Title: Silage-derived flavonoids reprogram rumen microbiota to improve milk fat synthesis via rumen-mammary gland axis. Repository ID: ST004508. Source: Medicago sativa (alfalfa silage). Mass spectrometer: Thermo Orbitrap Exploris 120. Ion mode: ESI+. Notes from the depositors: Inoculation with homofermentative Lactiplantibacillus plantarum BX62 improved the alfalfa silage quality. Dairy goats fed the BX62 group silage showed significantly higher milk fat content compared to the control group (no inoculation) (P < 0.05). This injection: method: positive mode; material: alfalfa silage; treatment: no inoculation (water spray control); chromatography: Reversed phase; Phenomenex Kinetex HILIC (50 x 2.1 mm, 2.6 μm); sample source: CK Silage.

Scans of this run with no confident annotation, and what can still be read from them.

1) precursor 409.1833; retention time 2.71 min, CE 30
- 409.1828;1000 C19H30NaO8+ precursor
- 229.1198;160 C13H18NaO2+ (loss of C6H12O6)
- 203.0525;139 C6H12NaO6+
- 231.1353;15 C13H20NaO2+ (loss of C6H10O6)
- 201.0372;13 C6H10NaO6+
- 206.0444;13
- 86.0963;12
- 230.1237;11
- 251.1020;11
- 162.0218;11
- 140.0703;10
- 178.0504;10
- 247.1308;9 C13H20NaO3+ (loss of C6H10O5)
- 238.0704;8
- 70.0652;8
- 84.0806;7
- 120.0808;7
- 208.0974;6
- 345.1089;6
- 159.0839;5
Which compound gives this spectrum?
Likely formula C19H30O8 ([M+Na]+, ion C19H30NaO8+). A better scan would help confirm this. Confidence 0.91.

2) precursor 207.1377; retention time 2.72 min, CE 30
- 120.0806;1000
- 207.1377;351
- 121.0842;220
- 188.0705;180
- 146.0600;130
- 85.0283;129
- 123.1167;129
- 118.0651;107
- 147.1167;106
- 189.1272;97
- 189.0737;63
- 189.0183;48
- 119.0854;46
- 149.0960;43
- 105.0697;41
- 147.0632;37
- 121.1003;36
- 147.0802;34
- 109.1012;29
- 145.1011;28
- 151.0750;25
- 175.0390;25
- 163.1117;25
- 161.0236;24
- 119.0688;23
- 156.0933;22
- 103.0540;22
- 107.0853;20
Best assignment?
Neutral losses: C2H4O2 to 147.1167. Fragments with one fitting formula: 147.1167 C11H15+, 123.1167 C9H15+, 85.0283 C4H5O2+. Formula: undetermined. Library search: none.

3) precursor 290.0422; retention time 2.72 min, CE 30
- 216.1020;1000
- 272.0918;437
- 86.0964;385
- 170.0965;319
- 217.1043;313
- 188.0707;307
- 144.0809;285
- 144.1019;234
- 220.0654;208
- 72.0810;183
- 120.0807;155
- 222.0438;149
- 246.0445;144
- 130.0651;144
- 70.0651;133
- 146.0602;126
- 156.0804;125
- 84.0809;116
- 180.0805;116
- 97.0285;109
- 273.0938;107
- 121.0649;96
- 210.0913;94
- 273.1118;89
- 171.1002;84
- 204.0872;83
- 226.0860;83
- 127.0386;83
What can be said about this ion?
Composition C12H13KNO5+; not identified further. Another ion of the same compound would help confirm this. Much of the strong signal is not assigned to this ion.

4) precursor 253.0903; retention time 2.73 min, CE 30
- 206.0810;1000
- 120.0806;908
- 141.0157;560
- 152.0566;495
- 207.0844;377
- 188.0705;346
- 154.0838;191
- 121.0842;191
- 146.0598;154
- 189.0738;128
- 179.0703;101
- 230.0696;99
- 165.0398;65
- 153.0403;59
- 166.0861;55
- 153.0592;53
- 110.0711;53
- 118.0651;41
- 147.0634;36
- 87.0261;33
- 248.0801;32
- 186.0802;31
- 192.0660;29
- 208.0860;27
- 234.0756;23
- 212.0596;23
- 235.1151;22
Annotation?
Tentatively n-carboxyacetyl-d-phenylalanine, O=C(O)CC(=O)NC(Cc1ccccc1)C(=O)O (C12H13NO5, [M+H]+). Likely class: Carboxylic acids and derivatives. What was isolated is the M+1 isotope of that ion. Confidence 0.69.

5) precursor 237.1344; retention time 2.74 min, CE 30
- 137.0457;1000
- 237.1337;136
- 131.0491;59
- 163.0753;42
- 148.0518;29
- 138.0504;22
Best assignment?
Tentative formulas, best first: C11H17N4O2+ 0.90. The first would be C11H16N4O2 as [M+H]+. Under C11H17N4O2+: assigned ions: 137.0457 C5H5N4O+, 131.0491 C9H7O+. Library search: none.

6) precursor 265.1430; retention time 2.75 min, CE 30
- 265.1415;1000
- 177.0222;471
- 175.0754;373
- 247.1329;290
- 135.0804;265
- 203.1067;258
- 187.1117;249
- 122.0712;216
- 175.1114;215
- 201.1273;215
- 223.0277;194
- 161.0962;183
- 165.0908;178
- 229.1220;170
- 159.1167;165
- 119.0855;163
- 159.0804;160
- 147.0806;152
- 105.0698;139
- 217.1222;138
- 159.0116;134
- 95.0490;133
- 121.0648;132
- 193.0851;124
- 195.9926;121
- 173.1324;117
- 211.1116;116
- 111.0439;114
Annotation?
Neutral losses: H2O to 247.1329, 2 H2O to 229.1220, CH2O2 + H2O to 201.1273, C6H10O4 to 119.0855. Fragments with one fitting formula: 173.1324 C13H17+, 159.1167 C12H15+, 135.0804 C9H11O+, 122.0712 C6H8N3+, 121.0648 C8H9O+, 119.0855 C9H11+, 111.0439 C6H7O2+, 105.0698 C8H9+, 95.0490 C6H7O+. Formula: undetermined. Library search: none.

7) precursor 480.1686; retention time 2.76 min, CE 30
- 137.0596;1000 C8H9O2+
- 151.0753;675 C9H11O2+
- 179.0701;616 C10H11O3+
- 119.0491;542 C8H7O+
- 147.0440;396 C9H7O2+
- 161.0597;358 C10H9O2+
- 309.1118;320 C19H17O4+ (loss of C4H13NO4S)
- 205.0857;304 C12H13O3+
- 175.0754;263 C11H11O2+
- 341.1377;184 C20H21O5+ (loss of C3H9NO3S)
- 187.0750;181 C12H11O2+
- 136.0617;170
- 311.1278;159 C19H19O4+ (loss of C4H11NO4S)
- 162.0673;139 C10H10O2+•
- 149.0595;134 C9H9O2+
- 193.0851;115 C11H13O3+
- 91.0543;88 C7H7+
- 279.1009;87 C18H15O3+
- 193.0315;87 C10H9O2S+
- 291.1019;85
- 105.0336;85 C7H5O+
- 86.0962;82 C5H12N+
- 109.0649;73 C7H9O+
- 297.1113;71 C18H17O4+ (loss of C5H13NO4S)
- 235.0962;69 C13H15O4+
- 133.0651;61 C9H9O+
- 359.1496;57 C20H23O6+ (loss of C3H7NO2S)
- 70.0651;57 C4H8N+
What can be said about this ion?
Tentative composition C23H30NO8S+. Confidence 0.79.

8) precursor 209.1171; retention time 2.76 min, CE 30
- 167.1430;1000
- 209.1171;840 C12H17O3+ precursor
- 83.0491;689 C5H7O+ (loss of C7H10O2)
- 151.1117;584 C10H15O+ (loss of C2H2O2)
- 149.0960;524 C10H13O+ (loss of C2H4O2)
- 131.0855;500 C10H11+ (loss of C2H6O3)
- 55.0543;447 C4H7+ (loss of C8H10O3)
- 83.0855;380 C6H11+ (loss of C6H6O3)
- 121.1011;372 C9H13+ (loss of C3H4O3)
- 95.0491;335 C6H7O+ (loss of C6H10O2)
- 107.0854;323 C8H11+ (loss of C4H6O3)
- 191.1067;291 C12H15O2+ (loss of H2O)
- 153.0909;256 C9H13O2+ (loss of C3H4O)
- 121.0648;232 C8H9O+ (loss of C4H8O2)
- 163.1117;231 C11H15O+ (loss of CH2O2)
- 145.1012;223 C11H13+ (loss of CH2O2 + H2O)
- 109.1011;204 C8H13+ (loss of C4H4O3)
- 71.0491;193 C4H7O+ (loss of C8H10O2)
- 93.0698;178 C7H9+ (loss of C5H8O3)
- 133.1012;151 C10H13+ (loss of C2H4O3)
- 69.0699;137 C5H9+ (loss of C7H8O3)
- 99.0439;134 C5H7O2+ (loss of C7H10O)
- 153.0546;130 C8H9O3+ (loss of C4H8)
- 125.0961;124 C8H13O+ (loss of C4H4O2)
- 123.1167;121 C9H15+ (loss of C3H2O3)
- 191.1416;119
- 149.1321;110
- 149.0599;99 C9H9O2+ (loss of C3H8O)
Which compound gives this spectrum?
Composition C12H17O3+; not identified further. Confidence 0.96. The spectrum may be mixed.

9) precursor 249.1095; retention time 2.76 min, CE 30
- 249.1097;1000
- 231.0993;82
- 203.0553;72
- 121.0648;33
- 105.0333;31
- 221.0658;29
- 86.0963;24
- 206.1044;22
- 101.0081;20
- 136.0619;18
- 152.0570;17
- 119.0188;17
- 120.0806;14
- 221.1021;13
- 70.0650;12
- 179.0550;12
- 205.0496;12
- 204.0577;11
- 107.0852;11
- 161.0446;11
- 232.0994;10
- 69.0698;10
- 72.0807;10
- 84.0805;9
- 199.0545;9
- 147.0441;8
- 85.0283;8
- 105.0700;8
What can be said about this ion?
Neutral losses: H2O to 231.0993, HNCO to 206.1044. Fragments with one fitting formula: 161.0446 C6H9O5+, 136.0619 C5H6N5+, 121.0648 C8H9O+, 120.0806 C8H10N+, 107.0852 C8H11+, 105.0700 C8H9+, 86.0963 C5H12N+, 85.0283 C4H5O2+, 84.0805 C5H10N+, 72.0807 C4H10N+, 70.0650 C4H8N+, 69.0698 C5H9+. Possible markers: 136.0619 (protonated adenine), 120.0806 (phenylalanine immonium), 86.0963 (leucine or isoleucine immonium). Formula: undetermined. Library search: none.

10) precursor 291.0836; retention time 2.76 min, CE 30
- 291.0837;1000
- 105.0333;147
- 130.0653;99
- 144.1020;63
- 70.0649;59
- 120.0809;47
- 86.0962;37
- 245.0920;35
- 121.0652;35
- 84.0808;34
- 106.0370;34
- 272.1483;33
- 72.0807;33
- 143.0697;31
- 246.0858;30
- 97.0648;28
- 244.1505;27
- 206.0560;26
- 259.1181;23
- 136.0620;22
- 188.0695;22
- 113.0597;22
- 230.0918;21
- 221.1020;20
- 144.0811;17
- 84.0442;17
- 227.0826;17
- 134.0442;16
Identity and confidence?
Fragments with one fitting formula: 144.1020 C7H14NO2+, 144.0811 C10H10N+, 136.0620 C5H6N5+, 130.0653 C9H8N+, 121.0652 C8H9O+, 120.0809 C8H10N+, 113.0597 C6H9O2+, 97.0648 C6H9O+, 86.0962 C5H12N+, 84.0808 C5H10N+, 84.0442 C4H6NO+, 72.0807 C4H10N+, 70.0649 C4H8N+. Possible markers: 130.0653 (indole methylene), 120.0809 (phenylalanine immonium), 86.0962 (leucine or isoleucine immonium). Formula: undetermined. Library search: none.

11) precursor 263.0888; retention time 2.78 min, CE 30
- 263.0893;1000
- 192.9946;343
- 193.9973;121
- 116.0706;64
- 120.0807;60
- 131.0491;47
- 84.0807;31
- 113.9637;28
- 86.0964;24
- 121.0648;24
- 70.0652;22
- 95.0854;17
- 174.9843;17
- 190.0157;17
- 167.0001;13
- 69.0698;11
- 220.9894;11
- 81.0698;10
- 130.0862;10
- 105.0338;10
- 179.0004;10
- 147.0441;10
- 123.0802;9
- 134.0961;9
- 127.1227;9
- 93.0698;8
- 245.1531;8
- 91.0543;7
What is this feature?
Fragments with one fitting formula: 121.0648 C8H9O+, 120.0807 C8H10N+, 116.0706 C5H10NO2+, 95.0854 C7H11+, 86.0964 C5H12N+, 84.0807 C5H10N+, 70.0652 C4H8N+. Possible markers: 120.0807 (phenylalanine immonium). Formula: undetermined. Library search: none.

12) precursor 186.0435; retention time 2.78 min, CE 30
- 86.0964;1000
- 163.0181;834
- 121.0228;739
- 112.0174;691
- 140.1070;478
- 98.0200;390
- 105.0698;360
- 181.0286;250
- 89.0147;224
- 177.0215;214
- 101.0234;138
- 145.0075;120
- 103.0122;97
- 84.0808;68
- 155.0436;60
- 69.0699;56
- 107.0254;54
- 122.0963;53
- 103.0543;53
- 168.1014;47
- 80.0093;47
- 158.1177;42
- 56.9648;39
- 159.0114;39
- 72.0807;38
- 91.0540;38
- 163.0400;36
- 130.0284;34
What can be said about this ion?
Fragments with one fitting formula: 69.0699 C5H9+. Formula: undetermined. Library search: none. The spectrum may be mixed.

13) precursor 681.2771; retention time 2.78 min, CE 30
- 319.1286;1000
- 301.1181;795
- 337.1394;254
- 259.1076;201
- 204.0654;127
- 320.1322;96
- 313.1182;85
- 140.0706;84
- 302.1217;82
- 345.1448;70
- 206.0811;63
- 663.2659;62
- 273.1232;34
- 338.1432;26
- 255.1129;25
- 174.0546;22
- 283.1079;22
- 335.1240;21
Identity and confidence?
Fragments with one fitting formula: 140.0706 C7H10NO2+. Tentative formulas, best first: C34H41N4O11+ 0.20. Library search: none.

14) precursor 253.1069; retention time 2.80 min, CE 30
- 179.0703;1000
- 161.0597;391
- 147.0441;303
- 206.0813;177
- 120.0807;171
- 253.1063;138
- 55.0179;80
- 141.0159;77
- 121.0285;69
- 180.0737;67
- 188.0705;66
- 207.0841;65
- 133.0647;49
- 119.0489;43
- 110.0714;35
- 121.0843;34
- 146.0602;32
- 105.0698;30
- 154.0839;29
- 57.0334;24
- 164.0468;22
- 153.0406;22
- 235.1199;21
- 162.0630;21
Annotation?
Tentative formulas, best first: C13H17O5+ 0.58. The first would be C13H16O5 as [M+H]+. Under C13H17O5+: peaks explained: 179.0703 C10H11O3+, 161.0597 C10H9O2+, 147.0441 C9H7O2+, 133.0647 C9H9O+, 121.0285 C7H5O2+, 119.0489 C8H7O+, 55.0179 C3H3O+. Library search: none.

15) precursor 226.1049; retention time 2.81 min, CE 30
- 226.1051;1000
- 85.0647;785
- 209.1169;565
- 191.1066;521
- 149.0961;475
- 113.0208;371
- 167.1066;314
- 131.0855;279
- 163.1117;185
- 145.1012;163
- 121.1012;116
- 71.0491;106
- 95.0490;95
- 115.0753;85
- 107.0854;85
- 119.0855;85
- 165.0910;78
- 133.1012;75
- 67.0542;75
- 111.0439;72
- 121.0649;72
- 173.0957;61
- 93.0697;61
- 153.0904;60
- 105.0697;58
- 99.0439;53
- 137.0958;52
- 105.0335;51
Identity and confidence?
Composition C9H17NNaO4+; not identified further. Another ion of the same compound would help confirm this. Much of the strong signal is not assigned to this ion.

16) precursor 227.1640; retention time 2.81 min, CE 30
- 85.0647;1000 C5H9O+ (loss of C8H14O2)
- 209.1172;739
- 191.1066;655
- 149.0961;501 C10H13O+ (loss of C3H10O2)
- 131.0855;361 C10H11+ (loss of C3H12O3)
- 167.1066;357 C10H15O2+ (loss of C3H8O)
- 163.1118;223 C11H15O+ (loss of C2H8O2)
- 145.1012;187 C11H13+ (loss of C2H10O3)
- 71.0492;144 C4H7O+ (loss of C9H16O2)
- 115.0753;121 C6H11O2+ (loss of C7H12O)
- 121.1010;113 C9H13+ (loss of C4H10O3)
- 165.0911;112 C10H13O2+ (loss of C3H10O)
- 95.0491;105 C6H7O+ (loss of C7H16O2)
- 153.0908;102 C9H13O2+ (loss of C4H10O)
- 111.0441;95 C6H7O2+ (loss of C7H16O)
- 107.0854;92 C8H11+ (loss of C5H12O3)
- 133.1013;92 C10H13+ (loss of C3H10O3)
- 119.0854;92 C9H11+ (loss of C4H12O3)
- 67.0543;87 C5H7+ (loss of C8H16O3)
- 113.0208;76
- 99.0805;74 C6H11O+ (loss of C7H12O2)
- 155.0700;73 C8H11O3+ (loss of C5H12)
- 121.0648;68 C8H9O+ (loss of C5H14O2)
- 173.0965;68
- 99.0439;63 C5H7O2+ (loss of C8H16O)
- 105.0696;59 C8H9+ (loss of C5H14O3)
- 192.1102;58
- 125.0600;56 C7H9O2+ (loss of C6H14O)
What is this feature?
Likely formula C13H22O3 ([M+H]+, ion C13H23O3+). Confidence 0.77. The spectrum may be mixed.

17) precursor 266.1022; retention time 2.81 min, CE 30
- 120.0807;1000 C8H10N+ (loss of C5H6O5)
- 136.0617;384
- 202.0862;375 C12H12NO2+ (loss of CH2O2 + H2O)
- 166.0863;242 C9H12NO2+ (loss of C4H4O3)
- 234.1348;166
- 101.0232;152 C4H5O3+ (loss of C9H11NO2)
- 220.0967;108 C12H14NO3+ (loss of CH2O2)
- 248.0917;105 C13H14NO4+ (loss of H2O)
- 131.0490;46 C9H7O+ (loss of C4H9NO4)
- 121.0842;43
- 177.0225;38
- 230.0811;38
- 149.0598;32
- 122.0711;27
What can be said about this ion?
Tentatively N-succinyl-phenylalanine, O=C(O)CCC(=O)NC(Cc1ccccc1)C(=O)O (C13H15NO5, [M+H]+). Likely class: Carboxylic acids and derivatives. Confidence 0.61.
Ranked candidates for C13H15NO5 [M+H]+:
N-succinyl-phenylalanine, O=C(O)CCC(=O)NC(Cc1ccccc1)C(=O)O, p=61%
something else, p=39%

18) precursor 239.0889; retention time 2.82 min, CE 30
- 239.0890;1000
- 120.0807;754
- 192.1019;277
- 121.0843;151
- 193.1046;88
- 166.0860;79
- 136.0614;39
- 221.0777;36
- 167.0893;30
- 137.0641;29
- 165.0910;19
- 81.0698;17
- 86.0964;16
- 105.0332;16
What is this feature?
Fragments with one fitting formula: 136.0614 C5H6N5+, 120.0807 C8H10N+. Possible markers: 120.0807 (phenylalanine immonium). Formula: undetermined. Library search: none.

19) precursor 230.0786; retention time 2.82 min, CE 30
- 97.0647;1000 C6H9O+ (loss of C5H4NNaO2)
- 230.0779;681 C11H13NNaO3+ precursor
- 55.0179;325 C3H3O+ (loss of C8H10NNaO2)
- 88.0392;196 C3H6NO2+ (loss of C8H7NaO)
- 184.1698;139
- 202.0874;102
- 86.0964;99
- 183.0916;90
- 116.0705;80 C5H10NO2+ (loss of C6H3NaO)
- 166.1588;79
- 115.0754;69 C6H11O2+ (loss of C5H2NNaO)
- 70.0651;62 C4H8N+ (loss of C7H5NaO3)
- 184.0952;61
- 212.0917;55
- 158.0961;54
- 69.0698;50 C5H9+ (loss of C6H4NNaO3)
- 116.0343;48 C4H6NO3+ (loss of C7H7Na)
- 212.1638;47
- 67.0542;45 C5H7+ (loss of C6H6NNaO3)
- 81.0697;44 C6H9+ (loss of C5H4NNaO3)
- 98.0679;38
- 93.0697;34
- 149.1328;31
- 214.0883;30
- 159.0918;30
- 161.0453;30
- 83.0858;30
- 74.0234;29
Which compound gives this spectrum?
Tentatively N-acetylphenylalanine, CC(=O)NC(Cc1ccccc1)C(=O)O (C11H13NO3, [M+Na]+). Likely class: Carboxylic acids and derivatives. Another ion of the same compound would help confirm this. Confidence 0.60.
